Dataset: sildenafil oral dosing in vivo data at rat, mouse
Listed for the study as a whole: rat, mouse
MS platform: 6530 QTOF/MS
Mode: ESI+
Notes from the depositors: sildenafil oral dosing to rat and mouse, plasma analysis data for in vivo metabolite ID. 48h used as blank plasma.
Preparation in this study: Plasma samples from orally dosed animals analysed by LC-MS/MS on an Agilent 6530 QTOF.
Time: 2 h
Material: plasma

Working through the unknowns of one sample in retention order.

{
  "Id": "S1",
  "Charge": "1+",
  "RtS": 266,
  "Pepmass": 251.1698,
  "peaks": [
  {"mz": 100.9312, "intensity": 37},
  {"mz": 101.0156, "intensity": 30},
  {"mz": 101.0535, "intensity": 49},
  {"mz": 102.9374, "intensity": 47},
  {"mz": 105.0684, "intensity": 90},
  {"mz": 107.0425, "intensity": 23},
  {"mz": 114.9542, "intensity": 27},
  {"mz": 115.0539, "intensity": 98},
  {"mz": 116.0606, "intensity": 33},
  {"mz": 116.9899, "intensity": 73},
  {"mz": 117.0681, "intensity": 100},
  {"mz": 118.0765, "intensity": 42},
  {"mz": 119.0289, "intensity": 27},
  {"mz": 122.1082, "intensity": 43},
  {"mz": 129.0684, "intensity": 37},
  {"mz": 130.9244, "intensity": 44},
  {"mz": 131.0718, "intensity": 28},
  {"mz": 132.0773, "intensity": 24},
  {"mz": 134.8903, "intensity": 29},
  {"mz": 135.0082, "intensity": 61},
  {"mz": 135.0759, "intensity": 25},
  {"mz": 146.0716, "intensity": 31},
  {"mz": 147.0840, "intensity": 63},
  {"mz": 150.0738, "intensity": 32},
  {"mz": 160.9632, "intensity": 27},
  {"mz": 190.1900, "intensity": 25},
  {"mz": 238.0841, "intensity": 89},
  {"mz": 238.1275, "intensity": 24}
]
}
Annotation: Formula: undetermined. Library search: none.

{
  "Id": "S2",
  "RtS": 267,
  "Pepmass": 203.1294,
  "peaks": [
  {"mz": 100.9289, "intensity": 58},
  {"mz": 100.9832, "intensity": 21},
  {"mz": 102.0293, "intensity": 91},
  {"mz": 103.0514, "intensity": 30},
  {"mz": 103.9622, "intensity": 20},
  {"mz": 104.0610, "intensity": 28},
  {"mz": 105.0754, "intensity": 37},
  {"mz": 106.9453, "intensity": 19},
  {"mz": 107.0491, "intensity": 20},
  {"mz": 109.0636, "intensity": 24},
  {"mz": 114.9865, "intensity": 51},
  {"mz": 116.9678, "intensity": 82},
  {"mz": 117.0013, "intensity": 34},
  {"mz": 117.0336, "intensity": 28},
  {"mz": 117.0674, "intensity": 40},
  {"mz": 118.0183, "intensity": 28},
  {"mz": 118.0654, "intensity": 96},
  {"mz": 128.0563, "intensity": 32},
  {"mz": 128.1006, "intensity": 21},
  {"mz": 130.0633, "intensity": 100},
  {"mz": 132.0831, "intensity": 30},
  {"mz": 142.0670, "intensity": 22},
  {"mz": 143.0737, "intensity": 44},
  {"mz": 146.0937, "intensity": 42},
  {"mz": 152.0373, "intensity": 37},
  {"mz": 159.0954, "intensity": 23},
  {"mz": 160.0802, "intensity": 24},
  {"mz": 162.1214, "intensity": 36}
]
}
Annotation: Fragments with one fitting formula: 118.0654 C8H8N+. Formula: undetermined. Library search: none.

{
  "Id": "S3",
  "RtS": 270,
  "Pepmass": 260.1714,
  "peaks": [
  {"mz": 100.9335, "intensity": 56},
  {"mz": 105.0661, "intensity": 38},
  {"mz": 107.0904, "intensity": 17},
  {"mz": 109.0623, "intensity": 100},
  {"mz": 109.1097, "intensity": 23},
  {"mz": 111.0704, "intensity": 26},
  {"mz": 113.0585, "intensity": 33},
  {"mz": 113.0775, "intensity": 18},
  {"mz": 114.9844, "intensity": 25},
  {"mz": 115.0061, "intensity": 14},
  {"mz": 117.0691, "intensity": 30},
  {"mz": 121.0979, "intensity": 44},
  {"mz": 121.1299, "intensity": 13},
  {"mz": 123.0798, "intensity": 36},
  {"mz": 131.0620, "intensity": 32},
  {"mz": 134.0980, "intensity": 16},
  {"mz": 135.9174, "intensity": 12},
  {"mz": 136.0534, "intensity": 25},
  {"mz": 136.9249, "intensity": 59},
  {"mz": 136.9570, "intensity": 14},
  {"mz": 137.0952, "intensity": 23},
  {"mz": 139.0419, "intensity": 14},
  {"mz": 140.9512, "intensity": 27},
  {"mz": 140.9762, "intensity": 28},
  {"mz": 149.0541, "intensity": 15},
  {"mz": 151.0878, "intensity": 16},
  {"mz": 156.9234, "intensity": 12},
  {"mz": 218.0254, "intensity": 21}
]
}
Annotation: Fragments with one fitting formula: 105.0661 C3H9N2O2+. Formula: undetermined. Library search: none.
